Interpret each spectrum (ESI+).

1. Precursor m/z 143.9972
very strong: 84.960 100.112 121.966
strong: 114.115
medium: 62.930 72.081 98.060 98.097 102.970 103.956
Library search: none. No formula scored well. Observed at 179 s.

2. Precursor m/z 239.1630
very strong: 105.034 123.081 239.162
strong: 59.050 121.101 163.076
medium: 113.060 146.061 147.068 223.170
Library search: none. No formula scored well. Fragments with one fitting formula: 121.101 C9H13+, 113.060 C6H9O2+, 59.050 C3H7O+. Observed at 190 s.

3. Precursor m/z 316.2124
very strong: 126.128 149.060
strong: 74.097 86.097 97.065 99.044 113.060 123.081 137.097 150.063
Best ion formula, uncertain: C16H30NO5+. Estimated probability 0.81. Observed at 198 s.
Peak assignments: m/z 149.060 C9H9O2+; m/z 137.097 C9H13O+; m/z 126.128 C8H16N+; m/z 113.060 C6H9O2+; m/z 99.044 C5H7O2+; m/z 97.065 C6H9O+; m/z 86.097 C5H12N+; m/z 74.097 C4H12N+

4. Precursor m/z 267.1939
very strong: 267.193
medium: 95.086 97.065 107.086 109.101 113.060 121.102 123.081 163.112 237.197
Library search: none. No formula scored well. Fragments with one fitting formula: 163.112 C11H15O+, 121.102 C9H13+, 113.060 C6H9O2+, 109.101 C8H13+, 107.086 C8H11+, 97.065 C6H9O+, 95.086 C7H11+. Observed at 210 s.

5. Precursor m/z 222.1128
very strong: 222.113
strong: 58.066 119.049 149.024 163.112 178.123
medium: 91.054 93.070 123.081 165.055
Ion formula C12H16NO3+; adduct and structure open. A better scan would help confirm this. Estimated probability 0.98. Observed at 208 s.
Peak assignments: m/z 222.113 precursor; m/z 178.123 C11H16NO+; m/z 165.055 C9H9O3+; m/z 163.112 C11H15O+; m/z 149.024 C8H5O3+; m/z 119.049 C8H7O+; m/z 93.070 C7H9+; m/z 91.054 C7H7+; m/z 58.066 C3H8N+

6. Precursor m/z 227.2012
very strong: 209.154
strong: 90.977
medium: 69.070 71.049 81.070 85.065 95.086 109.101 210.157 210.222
Likely formula C14H26O2 ([M+H]+, ion C14H27O2+). Some main peaks are unassigned, so the spectrum may be mixed. Observed at 207 s.

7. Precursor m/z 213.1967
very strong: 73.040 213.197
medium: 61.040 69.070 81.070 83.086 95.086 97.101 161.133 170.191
Likely formula C12H24N2O ([M+H]+, ion C12H25N2O+). Estimated probability 0.83. Observed at 209 s.
Peak assignments: m/z 213.197 precursor; m/z 170.191 C11H24N+; m/z 97.101 C7H13+; m/z 95.086 C7H11+; m/z 83.086 C6H11+; m/z 81.070 C6H9+; m/z 73.040 C2H5N2O+; m/z 69.070 C5H9+

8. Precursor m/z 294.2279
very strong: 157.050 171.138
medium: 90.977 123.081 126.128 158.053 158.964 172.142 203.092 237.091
Likely formula C14H28O5 ([M+NH4]+, ion C14H32NO5+). Some main peaks are unassigned, so the spectrum may be mixed. Observed at 206 s.

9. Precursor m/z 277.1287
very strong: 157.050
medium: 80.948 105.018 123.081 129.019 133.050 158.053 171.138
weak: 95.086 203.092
[M+H]+ of C12H20O7, probably Triethyl citrate, CCOC(=O)CC(O)(CC(=O)OCC)C(=O)OCC. Estimated probability 0.73. Observed at 196 s.
Structure candidates for C12H20O7 [M+H]+, most likely first: Triethyl citrate, CCOC(=O)CC(O)(CC(=O)OCC)C(=O)OCC 0.73; CCOC(=O)C1OC(C)(OCC)OC1C(=O)OCC 0.05; 2,5-diethoxy-3-ethoxycarbonyl-5-oxopentanoic acid, CCOC(=O)CC(C(=O)OCC)C(OCC)C(=O)O 0.03; triethyl 1-hydroxypropane-1,2,3-tricarboxylate, CCOC(=O)CC(C(=O)OCC)C(O)C(=O)OCC 0.03; none of these 0.16
Peak assignments: m/z 171.138 C10H19O2+; m/z 157.050 C7H9O4+; m/z 133.050 C5H9O4+; m/z 129.019 C5H5O4+; m/z 105.018 C3H5O4+

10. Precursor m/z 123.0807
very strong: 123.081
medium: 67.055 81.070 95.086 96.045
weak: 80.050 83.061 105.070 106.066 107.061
Ion formula C8H11O+; adduct and structure open. Observed at 209 s.

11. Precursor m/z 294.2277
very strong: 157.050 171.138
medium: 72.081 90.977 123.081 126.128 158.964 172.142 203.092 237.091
Ion formula C14H32NO5+; adduct and structure open. Some main peaks are unassigned, so the spectrum may be mixed. Observed at 194 s.

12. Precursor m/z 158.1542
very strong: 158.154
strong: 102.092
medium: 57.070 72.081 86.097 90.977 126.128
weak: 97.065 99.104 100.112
Likely formula C9H19NO ([M+H]+, ion C9H20NO+). Estimated probability 0.83. Observed at 183 s.
Peak assignments: m/z 158.154 precursor; m/z 126.128 C8H16N+; m/z 102.092 C5H12NO+; m/z 100.112 C6H14N+; m/z 86.097 C5H12N+; m/z 72.081 C4H10N+; m/z 57.070 C4H9+

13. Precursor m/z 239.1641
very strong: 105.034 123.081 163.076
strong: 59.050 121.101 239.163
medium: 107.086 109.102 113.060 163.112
Best ion formula, uncertain: C14H23O3+. Estimated probability 0.59. Observed at 202 s.
Structure candidates for C14H22O3 [M+H]+, most likely first: 2-[(3S,4R)-4-methyl-2-oxo-3-(3-oxobutyl)cyclohexyl]propanal, CC(=O)CCC1C(=O)C(C(C)C=O)CCC1C 0.10; 2,6-dimethyl-2,6-bis(2-oxopropyl)cyclohexan-1-one, CC(=O)CC1(C)CCCC(C)(CC(C)=O)C1=O 0.06; none of these 0.84
Peak assignments: m/z 239.163 precursor; m/z 163.112 C11H15O+; m/z 121.101 C9H13+; m/z 113.060 C6H9O2+; m/z 109.102 C8H13+; m/z 107.086 C8H11+; m/z 105.034 C7H5O+; m/z 59.050 C3H7O+

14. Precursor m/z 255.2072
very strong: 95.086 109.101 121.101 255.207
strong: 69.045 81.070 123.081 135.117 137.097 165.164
Best ion formula, uncertain: C14H27N2O2+. A better scan would help confirm this. Estimated probability 0.79. Observed at 208 s.
Peak assignments: m/z 255.207 precursor; m/z 165.164 C12H21+; m/z 137.097 C9H13O+; m/z 135.117 C10H15+; m/z 121.101 C9H13+; m/z 109.101 C8H13+; m/z 95.086 C7H11+; m/z 81.070 C6H9+; m/z 69.045 C3H5N2+

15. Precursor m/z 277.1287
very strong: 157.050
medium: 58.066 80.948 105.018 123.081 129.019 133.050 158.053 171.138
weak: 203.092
[M+H]+ of C12H20O7, probably Triethyl citrate, CCOC(=O)CC(O)(CC(=O)OCC)C(=O)OCC. Estimated probability 0.72. Observed at 185 s.
Structure candidates for C12H20O7 [M+H]+, most likely first: Triethyl citrate, CCOC(=O)CC(O)(CC(=O)OCC)C(=O)OCC 0.72; CCOC(=O)C1OC(C)(OCC)OC1C(=O)OCC 0.05; 2,5-diethoxy-3-ethoxycarbonyl-5-oxopentanoic acid, CCOC(=O)CC(C(=O)OCC)C(OCC)C(=O)O 0.03; triethyl 1-hydroxypropane-1,2,3-tricarboxylate, CCOC(=O)CC(C(=O)OCC)C(O)C(=O)OCC 0.03; none of these 0.17
Peak assignments: m/z 203.092 C9H15O5+; m/z 171.138 C10H19O2+; m/z 157.050 C7H9O4+; m/z 133.050 C5H9O4+; m/z 129.019 C5H5O4+; m/z 105.018 C3H5O4+

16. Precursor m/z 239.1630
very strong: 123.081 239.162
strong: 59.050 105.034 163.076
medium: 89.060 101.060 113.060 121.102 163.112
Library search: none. No formula scored well. Fragments with one fitting formula: 163.112 C11H15O+, 121.102 C9H13+, 113.060 C6H9O2+, 101.060 C5H9O2+, 89.060 C4H9O2+, 59.050 C3H7O+. Observed at 168 s.

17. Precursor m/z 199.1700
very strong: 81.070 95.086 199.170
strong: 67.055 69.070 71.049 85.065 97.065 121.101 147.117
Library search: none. No formula scored well. Fragments with one fitting formula: 97.065 C6H9O+, 95.086 C7H11+, 85.065 C5H9O+, 81.070 C6H9+, 71.049 C4H7O+, 69.070 C5H9+, 67.055 C5H7+. Observed at 191 s.

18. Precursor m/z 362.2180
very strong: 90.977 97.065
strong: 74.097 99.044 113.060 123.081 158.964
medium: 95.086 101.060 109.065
Best ion formula, uncertain: C17H32NO7+. Estimated probability 0.80. Observed at 208 s.
Peak assignments: m/z 113.060 C6H9O2+; m/z 109.065 C7H9O+; m/z 101.060 C5H9O2+; m/z 99.044 C5H7O2+; m/z 97.065 C6H9O+; m/z 95.086 C7H11+

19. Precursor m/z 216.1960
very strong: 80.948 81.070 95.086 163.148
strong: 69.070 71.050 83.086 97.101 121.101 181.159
Ion formula C12H26NO2+; adduct and structure open. Estimated probability 1.00. Observed at 199 s.
Peak assignments: m/z 181.159 C12H21O+; m/z 163.148 C12H19+; m/z 121.101 C9H13+; m/z 97.101 C7H13+; m/z 95.086 C7H11+; m/z 83.086 C6H11+; m/z 81.070 C6H9+; m/z 71.050 C4H7O+; m/z 69.070 C5H9+

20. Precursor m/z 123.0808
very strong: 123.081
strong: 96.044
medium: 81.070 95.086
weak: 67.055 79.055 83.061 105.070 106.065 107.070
Likely formula C8H10O ([M+H]+, ion C8H11O+). Observed at 186 s.

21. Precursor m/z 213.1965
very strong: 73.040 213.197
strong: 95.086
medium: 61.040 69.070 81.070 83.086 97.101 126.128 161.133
Likely formula C12H24N2O ([M+H]+, ion C12H25N2O+). Estimated probability 0.77. Observed at 177 s.
Structure candidates for C12H24N2O [M+H]+, most likely first: C=CCCCCCCCCCNC(N)=O (in silico) 0.20; none of these 0.80
Peak assignments: m/z 213.197 precursor; m/z 126.128 C8H16N+; m/z 97.101 C7H13+; m/z 95.086 C7H11+; m/z 83.086 C6H11+; m/z 81.070 C6H9+; m/z 73.040 C2H5N2O+; m/z 69.070 C5H9+

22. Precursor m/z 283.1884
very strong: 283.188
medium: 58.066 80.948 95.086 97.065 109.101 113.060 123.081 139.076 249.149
Best ion formula, uncertain: C14H28NaO4+. This spectrum alone may not be enough to confirm it. Estimated probability 0.65. Observed at 175 s.
Peak assignments: m/z 283.188 precursor; m/z 139.076 C8H11O2+; m/z 113.060 C6H9O2+; m/z 109.101 C8H13+; m/z 97.065 C6H9O+; m/z 95.086 C7H11+

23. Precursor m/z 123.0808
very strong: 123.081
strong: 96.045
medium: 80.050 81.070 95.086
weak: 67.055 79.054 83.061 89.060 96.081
Likely formula C8H10O ([M+H]+, ion C8H11O+). Observed at 175 s.

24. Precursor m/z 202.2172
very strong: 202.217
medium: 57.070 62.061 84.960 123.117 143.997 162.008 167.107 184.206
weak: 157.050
Best ion formula, uncertain: C12H28NO+. Observed at 201 s.

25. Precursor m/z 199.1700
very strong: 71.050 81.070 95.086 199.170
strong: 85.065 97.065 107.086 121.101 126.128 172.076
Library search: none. No formula scored well. Fragments with one fitting formula: 126.128 C8H16N+, 97.065 C6H9O+, 95.086 C7H11+, 85.065 C5H9O+, 81.070 C6H9+, 71.050 C4H7O+. Observed at 169 s.

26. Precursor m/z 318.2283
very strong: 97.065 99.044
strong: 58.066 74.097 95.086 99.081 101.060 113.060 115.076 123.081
Best ion formula, uncertain: C16H32NO5+. Estimated probability 0.55. Observed at 183 s.
Peak assignments: m/z 115.076 C6H11O2+; m/z 113.060 C6H9O2+; m/z 101.060 C5H9O2+; m/z 99.081 C6H11O+; m/z 99.044 C5H7O2+; m/z 97.065 C6H9O+; m/z 95.086 C7H11+

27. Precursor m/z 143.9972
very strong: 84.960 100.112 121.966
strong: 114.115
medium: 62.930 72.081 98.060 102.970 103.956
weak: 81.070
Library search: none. No formula scored well. Observed at 202 s.

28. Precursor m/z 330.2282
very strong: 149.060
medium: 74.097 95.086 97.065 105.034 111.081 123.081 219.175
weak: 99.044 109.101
Best ion formula, uncertain: C17H32NO5+. Estimated probability 0.80. Observed at 211 s.
Peak assignments: m/z 219.175 C15H23O+; m/z 149.060 C9H9O2+; m/z 111.081 C7H11O+; m/z 109.101 C8H13+; m/z 105.034 C7H5O+; m/z 99.044 C5H7O2+; m/z 97.065 C6H9O+; m/z 95.086 C7H11+; m/z 74.097 C4H12N+

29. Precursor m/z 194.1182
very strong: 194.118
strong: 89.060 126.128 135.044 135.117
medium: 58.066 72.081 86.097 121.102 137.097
Likely formula C11H15NO2 ([M+H]+, ion C11H16NO2+). Estimated probability 0.71. Observed at 187 s.
Peak assignments: m/z 194.118 precursor; m/z 137.097 C9H13O+; m/z 135.117 C10H15+; m/z 135.044 C8H7O2+; m/z 121.102 C9H13+; m/z 86.097 C5H12N+; m/z 72.081 C4H10N+; m/z 58.066 C3H8N+

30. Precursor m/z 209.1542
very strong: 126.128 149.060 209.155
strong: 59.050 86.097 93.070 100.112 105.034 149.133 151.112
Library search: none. No formula scored well. Mass differences fit C2H4O2 to 149.133. Fragments with one fitting formula: 151.112 C10H15O+, 149.133 C11H17+, 100.112 C6H14N+, 93.070 C7H9+, 86.097 C5H12N+, 59.050 C3H7O+. Observed at 189 s.

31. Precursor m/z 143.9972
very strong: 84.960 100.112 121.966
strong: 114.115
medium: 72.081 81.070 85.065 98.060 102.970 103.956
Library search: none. No formula scored well. Observed at 167 s.

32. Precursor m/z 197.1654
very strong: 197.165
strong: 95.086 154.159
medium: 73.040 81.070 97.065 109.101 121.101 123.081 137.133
Best ion formula, uncertain: C11H21N2O+. This spectrum alone may not be enough to confirm it. Estimated probability 0.83. Observed at 198 s.
Peak assignments: m/z 197.165 precursor; m/z 154.159 C10H20N+; m/z 137.133 C10H17+; m/z 121.101 C9H13+; m/z 109.101 C8H13+; m/z 97.065 C6H9O+; m/z 95.086 C7H11+; m/z 81.070 C6H9+; m/z 73.040 C2H5N2O+

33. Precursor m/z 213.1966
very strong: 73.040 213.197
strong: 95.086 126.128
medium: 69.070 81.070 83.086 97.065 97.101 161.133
Likely formula C12H24N2O ([M+H]+, ion C12H25N2O+). Estimated probability 0.76. Observed at 166 s.
Structure candidates for C12H24N2O [M+H]+, most likely first: C=CCCCCCCCCCNC(N)=O (in silico) 0.20; none of these 0.80
Peak assignments: m/z 213.197 precursor; m/z 126.128 C8H16N+; m/z 97.101 C7H13+; m/z 97.065 C6H9O+; m/z 95.086 C7H11+; m/z 83.086 C6H11+; m/z 81.070 C6H9+; m/z 73.040 C2H5N2O+; m/z 69.070 C5H9+

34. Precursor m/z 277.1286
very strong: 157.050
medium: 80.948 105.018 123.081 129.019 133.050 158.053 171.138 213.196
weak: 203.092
[M+H]+ of C12H20O7, probably Triethyl citrate, CCOC(=O)CC(O)(CC(=O)OCC)C(=O)OCC. Likely class: Carboxylic acids and derivatives. Estimated probability 0.90. Observed at 207 s.
Structure candidates for C12H20O7 [M+H]+, most likely first: Triethyl citrate, CCOC(=O)CC(O)(CC(=O)OCC)C(=O)OCC 0.90; none of these 0.10
Peak assignments: m/z 171.138 C10H19O2+; m/z 157.050 C7H9O4+; m/z 133.050 C5H9O4+; m/z 129.019 C5H5O4+; m/z 105.018 C3H5O4+

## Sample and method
Mass spectrometer: Q Exactive
Run type: blank
Data set: U19 T1000 Serum Untargeted Metabolomics
